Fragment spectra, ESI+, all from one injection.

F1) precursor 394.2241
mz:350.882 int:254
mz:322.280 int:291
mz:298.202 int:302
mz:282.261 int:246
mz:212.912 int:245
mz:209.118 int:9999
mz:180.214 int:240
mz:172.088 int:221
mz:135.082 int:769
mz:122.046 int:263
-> Best ion formula, uncertain: C21H32NO6+. Class: Benzene and substituted derivatives. Confidence 0.82. Observed at 164 s.
Assigned peaks: 135.082 = C9H11O+; 209.118 = C12H17O3+

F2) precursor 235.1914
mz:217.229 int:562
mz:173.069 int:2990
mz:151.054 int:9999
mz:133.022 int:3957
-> Best ion formula, uncertain: C12H27O4+. A better scan would help confirm this. Some main peaks are unassigned, so the spectrum may be mixed. Observed at 230 s.

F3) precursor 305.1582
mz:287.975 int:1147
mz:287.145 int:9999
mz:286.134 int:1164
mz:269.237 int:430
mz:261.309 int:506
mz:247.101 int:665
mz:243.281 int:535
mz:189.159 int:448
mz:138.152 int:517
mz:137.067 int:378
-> Composition C12H26NaO7+; not identified further. Another ion of the same compound would help confirm this. Observed at 150 s.

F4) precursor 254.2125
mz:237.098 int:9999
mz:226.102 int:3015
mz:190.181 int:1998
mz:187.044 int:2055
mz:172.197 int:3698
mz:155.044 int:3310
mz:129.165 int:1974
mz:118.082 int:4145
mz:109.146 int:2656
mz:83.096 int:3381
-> Composition C15H28NO2+; not identified further. May be an in-source fragment. Some main peaks are unassigned, so the spectrum may be mixed. Observed at 182 s.

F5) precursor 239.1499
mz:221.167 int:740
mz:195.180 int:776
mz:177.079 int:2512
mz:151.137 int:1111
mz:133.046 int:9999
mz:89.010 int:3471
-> Composition C10H23O6+; not identified further. A better scan would help confirm this. Some main peaks are unassigned, so the spectrum may be mixed. Observed at 150 s.

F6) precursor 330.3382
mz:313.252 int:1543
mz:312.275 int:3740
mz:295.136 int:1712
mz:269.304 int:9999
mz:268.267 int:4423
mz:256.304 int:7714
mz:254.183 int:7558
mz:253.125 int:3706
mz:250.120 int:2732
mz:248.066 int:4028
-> Best ion formula, uncertain: C20H44NO2+. A better scan would help confirm this. Some main peaks are unassigned, so the spectrum may be mixed. Observed at 102 s.

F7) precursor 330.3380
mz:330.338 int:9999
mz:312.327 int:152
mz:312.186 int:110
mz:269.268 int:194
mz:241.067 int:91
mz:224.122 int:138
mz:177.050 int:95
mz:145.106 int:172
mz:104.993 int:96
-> Best ion formula, uncertain: C20H44NO2+. A better scan would help confirm this. Observed at 124 s.

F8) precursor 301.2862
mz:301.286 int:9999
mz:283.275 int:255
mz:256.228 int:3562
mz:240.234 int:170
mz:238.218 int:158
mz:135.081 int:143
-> Ion C17H37N2O2+, likely [M+H]+ of C17H36N2O2; structure open. Confidence 0.86. Observed at 185 s.
Assigned peaks: 135.081 = C9H11O+; 238.218 = C15H28NO+; 240.234 = C15H30NO+; 256.228 = C15H30NO2+; 283.275 = C17H35N2O+; 301.286 = precursor

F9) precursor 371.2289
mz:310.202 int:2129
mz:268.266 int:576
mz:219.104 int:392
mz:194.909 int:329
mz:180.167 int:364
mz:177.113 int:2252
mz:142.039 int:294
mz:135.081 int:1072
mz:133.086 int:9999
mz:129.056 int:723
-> [M+H]+ of C16H34O9; best candidate, uncertain: Octaethylene glycol, OCCOCCOCCOCCOCCOCCOCCOCCO. Confidence 0.66. Observed at 143 s.
Structure candidates for C16H34O9 [M+H]+, most likely first: Octaethylene glycol, OCCOCCOCCOCCOCCOCCOCCOCCO, p=0.66; CCOCCOCCOCCOOCCOCCOCCOCCO, p=0.03; none of these, p=0.31
Assigned peaks: 129.056 = C6H9O3+; 133.086 = C6H13O3+; 135.081 = C9H11O+; 177.113 = C8H17O4+

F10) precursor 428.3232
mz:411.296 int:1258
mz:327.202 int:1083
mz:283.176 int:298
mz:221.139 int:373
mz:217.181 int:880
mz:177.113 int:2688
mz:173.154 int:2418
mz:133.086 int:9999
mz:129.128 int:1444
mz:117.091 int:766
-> [M+NH4]+ of C20H42O8; best candidate, uncertain: CCCCCCOCCOCCOCCOCCOCCOCCOCCO. Class: Organooxygen compounds. Confidence 0.51. Observed at 218 s.
Structure candidates for C20H42O8 [M+NH4]+, most likely first: CCCCCCOCCOCCOCCOCCOCCOCCOCCO, p=0.51; CCC(C)CCOCCOCCOCCOCCOCCOCCOCCO, p=0.10; CC(C)(C)CCOCCOCCOCCOCCOCCOCCOCCO, p=0.06; CCCC(C)COCCOCCOCCOCCOCCOCCOCCO, p=0.03; none of these, p=0.30
Assigned peaks: 117.091 = C6H13O2+; 129.128 = C8H17O+; 133.086 = C6H13O3+; 173.154 = C10H21O2+; 177.113 = C8H17O4+; 217.181 = C12H25O3+; 327.202 = C14H31O8+; 411.296 = C20H43O8+

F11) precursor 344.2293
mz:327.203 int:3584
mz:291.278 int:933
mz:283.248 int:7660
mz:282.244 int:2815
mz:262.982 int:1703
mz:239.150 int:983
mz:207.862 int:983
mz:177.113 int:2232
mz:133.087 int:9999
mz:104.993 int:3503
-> Best structure, with high confidence: heptaethylene glycol, OCCOCCOCCOCCOCCOCCOCCO (C14H30O8, [M+NH4]+). Class: Organooxygen compounds. A better scan would help confirm this. Confidence 0.92. Observed at 158 s.
Structure candidates for C14H30O8 [M+NH4]+, most likely first: heptaethylene glycol, OCCOCCOCCOCCOCCOCCOCCO, p=0.92; none of these, p=0.08
Assigned peaks: 133.087 = C6H13O3+ (piece *CCOCCOCCO); 177.113 = C8H17O4+ (piece *CCOCCOCCOCCO); 239.150 = C10H23O6+ (piece *OCCOCCOCCOCCOCCO); 327.203 = C14H31O8+

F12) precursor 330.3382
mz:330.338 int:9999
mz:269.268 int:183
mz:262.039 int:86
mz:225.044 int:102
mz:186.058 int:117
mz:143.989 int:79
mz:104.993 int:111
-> Best ion formula, uncertain: C20H44NO2+. A better scan would help confirm this. Observed at 101 s.

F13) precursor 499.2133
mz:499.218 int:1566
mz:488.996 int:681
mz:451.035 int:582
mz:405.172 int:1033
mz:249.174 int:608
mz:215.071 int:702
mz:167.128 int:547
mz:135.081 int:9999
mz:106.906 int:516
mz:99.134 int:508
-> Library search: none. Ranked ion formulas (unconfirmed): C31H31O6+, score 0.61. Top candidate: [M+H]+ of C31H30O6. Assuming C31H31O6+: fragment formulas: 405.172 C25H25O5+, 215.071 C13H11O3+, 135.081 C9H11O+. Observed at 217 s.

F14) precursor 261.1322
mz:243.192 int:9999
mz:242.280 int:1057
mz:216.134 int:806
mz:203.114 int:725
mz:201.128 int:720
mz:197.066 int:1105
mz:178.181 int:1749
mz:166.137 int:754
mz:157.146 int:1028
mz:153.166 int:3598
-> Best ion formula, uncertain: C10H22NaO6+. A better scan would help confirm this. Some main peaks are unassigned, so the spectrum may be mixed. Observed at 155 s.

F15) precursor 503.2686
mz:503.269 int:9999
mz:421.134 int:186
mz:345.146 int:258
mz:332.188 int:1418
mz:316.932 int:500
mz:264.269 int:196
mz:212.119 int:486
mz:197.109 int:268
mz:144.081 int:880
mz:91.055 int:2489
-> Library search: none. No formula scored well. Low-mass fragments fit 144.081 C10H10N+, 91.055 C7H7+. Possible markers: 91.055 (benzyl or tropylium). Observed at 198 s.

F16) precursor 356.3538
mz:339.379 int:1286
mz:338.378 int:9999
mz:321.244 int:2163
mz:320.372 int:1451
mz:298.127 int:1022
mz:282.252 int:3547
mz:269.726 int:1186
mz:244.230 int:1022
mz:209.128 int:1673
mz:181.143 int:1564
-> Best ion formula, uncertain: C22H46NO2+. Some main peaks are unassigned, so the spectrum may be mixed. Observed at 99 s.

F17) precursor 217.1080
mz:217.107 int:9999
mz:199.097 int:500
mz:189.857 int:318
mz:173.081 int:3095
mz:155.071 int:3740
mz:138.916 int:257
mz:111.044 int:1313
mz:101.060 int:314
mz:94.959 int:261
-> Best ion formula, uncertain: C10H17O5+. This spectrum alone may not be enough to confirm it. Confidence 0.65. Observed at 128 s.
Structure candidates, most likely first: bis(2-hydroxyethyl) hexanedioate, O=C(CCCCC(=O)OCCO)OCCO as [M+H-H2O]+, p=0.07; Lactone G (AA-DEG), O=C1CCCCC(=O)OCCOCCO1 as [M+H]+, p=0.07; 6-[2-(2-hydroxyethoxy)ethoxy]-6-oxohexanoic acid, O=C(O)CCCCC(=O)OCCOCCO as [M+H-H2O]+, p=0.05; none of these, p=0.81
Assigned peaks: 101.060 = C5H9O2+; 111.044 = C6H7O2+; 155.071 = C8H11O3+; 173.081 = C8H13O4+; 199.097 = C10H15O4+; 217.107 = precursor

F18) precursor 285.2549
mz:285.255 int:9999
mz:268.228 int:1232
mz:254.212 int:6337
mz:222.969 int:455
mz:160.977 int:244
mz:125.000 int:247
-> Ion C16H33N2O2+, likely [M+H]+ of C16H32N2O2; structure open. Confidence 0.72. Observed at 185 s.
Assigned peaks: 254.212 = C15H28NO2+; 268.228 = C16H30NO2+; 285.255 = precursor

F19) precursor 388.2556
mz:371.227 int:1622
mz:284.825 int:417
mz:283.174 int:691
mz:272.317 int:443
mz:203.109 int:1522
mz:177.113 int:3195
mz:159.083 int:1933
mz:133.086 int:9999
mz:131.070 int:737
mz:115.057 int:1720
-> [M+NH4]+ of C16H34O9, probably Octaethylene glycol, OCCOCCOCCOCCOCCOCCOCCOCCO. Class: Organooxygen compounds. Confidence 0.87. Observed at 158 s.
Structure candidates for C16H34O9 [M+NH4]+, most likely first: Octaethylene glycol, OCCOCCOCCOCCOCCOCCOCCOCCO, p=0.87; none of these, p=0.13
Assigned peaks: 131.070 = C6H11O3+; 133.086 = C6H13O3+ (piece *CCOCCOCCO); 177.113 = C8H17O4+ (piece *CCOCCOCCOCCO)

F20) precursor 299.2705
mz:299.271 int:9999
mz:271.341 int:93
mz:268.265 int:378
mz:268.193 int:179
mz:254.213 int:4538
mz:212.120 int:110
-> Ion C17H35N2O2+, likely [M+H]+ of C17H34N2O2; structure open. Confidence 0.81. Observed at 182 s.
Assigned peaks: 254.213 = C15H28NO2+; 299.271 = precursor

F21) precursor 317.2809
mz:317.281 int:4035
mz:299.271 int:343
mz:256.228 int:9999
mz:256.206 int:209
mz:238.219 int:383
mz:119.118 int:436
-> Ion C17H37N2O3+, likely [M+H]+ of C17H36N2O3; structure open. Confidence 0.85. Observed at 203 s.
Structure candidates for C17H36N2O3 [M+H]+, most likely first: O=C(CCCCCCCCCCCO)NCCCNCCO (in silico), p=0.08; CCCCCCCCCC(O)CC(=O)NCCCNCCO (in silico), p=0.07; none of these, p=0.85
Assigned peaks: 119.118 = C5H15N2O+; 256.228 = C15H30NO2+; 317.281 = precursor

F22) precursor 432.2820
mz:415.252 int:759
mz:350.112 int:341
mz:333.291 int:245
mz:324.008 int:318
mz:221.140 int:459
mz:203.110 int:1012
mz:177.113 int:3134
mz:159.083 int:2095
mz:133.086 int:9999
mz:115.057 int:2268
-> [M+NH4]+ of C18H38O10, probably Nonaethylene glycol, OCCOCCOCCOCCOCCOCCOCCOCCOCCO. Confidence 0.78. Observed at 157 s.
Structure candidates for C18H38O10 [M+NH4]+, most likely first: Nonaethylene glycol, OCCOCCOCCOCCOCCOCCOCCOCCOCCO, p=0.78; none of these, p=0.22
Assigned peaks: 133.086 = C6H13O3+ (piece *CCOCCOCCO); 177.113 = C8H17O4+ (piece *CCOCCOCCOCCO); 221.140 = C10H21O5+ (piece *CCOCCOCCOCCOCCO)

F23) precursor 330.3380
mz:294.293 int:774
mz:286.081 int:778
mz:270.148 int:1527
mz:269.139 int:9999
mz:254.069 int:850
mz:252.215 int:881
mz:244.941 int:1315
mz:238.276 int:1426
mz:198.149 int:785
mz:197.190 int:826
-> Best ion formula, uncertain: C20H44NO2+. A better scan would help confirm this. Some main peaks are unassigned, so the spectrum may be mixed. Observed at 124 s.

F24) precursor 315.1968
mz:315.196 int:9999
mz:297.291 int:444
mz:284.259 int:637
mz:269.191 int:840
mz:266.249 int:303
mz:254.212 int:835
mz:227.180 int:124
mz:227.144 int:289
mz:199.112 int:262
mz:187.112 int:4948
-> [M+H]+ of C20H26O3, probably CC(C)c1ccc2c(c1)C(=O)CC1C(C)(C(=O)O)CCCC21C. Class: Prenol lipids. Confidence 0.70. Observed at 227 s.
Structure candidates for C20H26O3 [M+H]+, most likely first: CC(C)c1ccc2c(c1)C(=O)CC1C(C)(C(=O)O)CCCC21C, p=0.70; CC(C)c1ccc2c(c1)CC(=O)C1C(C)(C(=O)O)CCCC21C, p=0.06; CC(C)c1ccc2c(c1)C(=O)CC1C(C)(OC=O)CCCC21C, p=0.04; CC(C)c1ccc2c(c1)C(=O)CC1(C)C(C(=O)O)CCCC21C, p=0.03; none of these, p=0.17
Assigned peaks: 187.112 = C13H15O+; 199.112 = C14H15O+; 227.144 = C16H19O+; 269.191 = C19H25O+; 315.196 = precursor

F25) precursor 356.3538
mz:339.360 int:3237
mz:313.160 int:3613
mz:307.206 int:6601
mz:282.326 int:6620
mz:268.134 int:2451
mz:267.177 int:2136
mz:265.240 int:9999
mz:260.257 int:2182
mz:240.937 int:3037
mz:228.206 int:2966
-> Best ion formula, uncertain: C22H46NO2+. A better scan would help confirm this. Some main peaks are unassigned, so the spectrum may be mixed. Observed at 121 s.

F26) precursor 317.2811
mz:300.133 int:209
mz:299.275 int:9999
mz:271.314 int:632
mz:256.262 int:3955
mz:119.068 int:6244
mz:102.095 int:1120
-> Composition C17H37N2O3+; not identified further. A better scan would help confirm this. Observed at 216 s.

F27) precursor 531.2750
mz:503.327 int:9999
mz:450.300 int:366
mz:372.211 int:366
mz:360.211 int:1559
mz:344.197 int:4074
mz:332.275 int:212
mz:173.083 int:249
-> Composition C30H31N10+; not identified further. A better scan would help confirm this. Some main peaks are unassigned, so the spectrum may be mixed. Observed at 195 s.

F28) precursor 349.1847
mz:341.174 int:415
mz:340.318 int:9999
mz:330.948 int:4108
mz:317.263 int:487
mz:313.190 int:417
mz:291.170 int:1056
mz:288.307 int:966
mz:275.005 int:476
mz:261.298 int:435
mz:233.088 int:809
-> Best ion formula, uncertain: C14H30NaO8+. Another ion of the same compound would help confirm this. Some main peaks are unassigned, so the spectrum may be mixed. Observed at 153 s.

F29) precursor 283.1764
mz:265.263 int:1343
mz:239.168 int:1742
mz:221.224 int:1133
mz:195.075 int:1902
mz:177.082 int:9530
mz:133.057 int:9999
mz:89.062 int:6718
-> Best ion formula, uncertain: C12H27O7+. A better scan would help confirm this. Some main peaks are unassigned, so the spectrum may be mixed. Observed at 153 s.

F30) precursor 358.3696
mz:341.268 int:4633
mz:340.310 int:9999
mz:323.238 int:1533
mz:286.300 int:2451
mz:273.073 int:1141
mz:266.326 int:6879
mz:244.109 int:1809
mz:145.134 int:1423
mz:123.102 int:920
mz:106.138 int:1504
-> Best ion formula, uncertain: C22H48NO2+. A better scan would help confirm this. Some main peaks are unassigned, so the spectrum may be mixed. Observed at 113 s.

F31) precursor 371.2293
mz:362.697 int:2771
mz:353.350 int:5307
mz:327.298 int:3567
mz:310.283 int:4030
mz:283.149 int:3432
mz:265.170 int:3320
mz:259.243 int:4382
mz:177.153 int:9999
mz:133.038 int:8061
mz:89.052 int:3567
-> Composition C16H35O9+; not identified further. A better scan would help confirm this. Some main peaks are unassigned, so the spectrum may be mixed. Observed at 157 s.

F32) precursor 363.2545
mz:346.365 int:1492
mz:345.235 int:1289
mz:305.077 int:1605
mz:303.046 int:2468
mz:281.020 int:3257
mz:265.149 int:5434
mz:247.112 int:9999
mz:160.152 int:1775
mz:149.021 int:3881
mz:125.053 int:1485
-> Best ion formula, uncertain: C22H35O4+. A better scan would help confirm this. Some main peaks are unassigned, so the spectrum may be mixed. Observed at 119 s.

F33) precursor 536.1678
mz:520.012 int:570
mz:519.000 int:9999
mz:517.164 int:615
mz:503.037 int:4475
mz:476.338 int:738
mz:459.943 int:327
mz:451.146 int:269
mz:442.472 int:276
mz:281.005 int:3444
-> Reads as siloxane background ion. A better scan would help confirm this. Confidence 0.93. Observed at 117 s.

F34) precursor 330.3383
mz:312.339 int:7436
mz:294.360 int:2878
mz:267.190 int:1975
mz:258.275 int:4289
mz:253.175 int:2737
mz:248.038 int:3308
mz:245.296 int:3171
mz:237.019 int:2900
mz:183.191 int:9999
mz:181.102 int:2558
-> Best ion formula, uncertain: C20H44NO2+. A better scan would help confirm this. Some main peaks are unassigned, so the spectrum may be mixed. Observed at 112 s.

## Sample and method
Species: Homo sapiens
Mass spectrometer: LTQ Orbitrap Velos
Study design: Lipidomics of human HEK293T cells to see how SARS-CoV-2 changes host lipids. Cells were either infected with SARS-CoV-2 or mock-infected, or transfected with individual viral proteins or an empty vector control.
Material: cells
Treatment: viral protein NSP5 C145A mutant plasmid
Time: 48 h
Strain: HEK293T
Project: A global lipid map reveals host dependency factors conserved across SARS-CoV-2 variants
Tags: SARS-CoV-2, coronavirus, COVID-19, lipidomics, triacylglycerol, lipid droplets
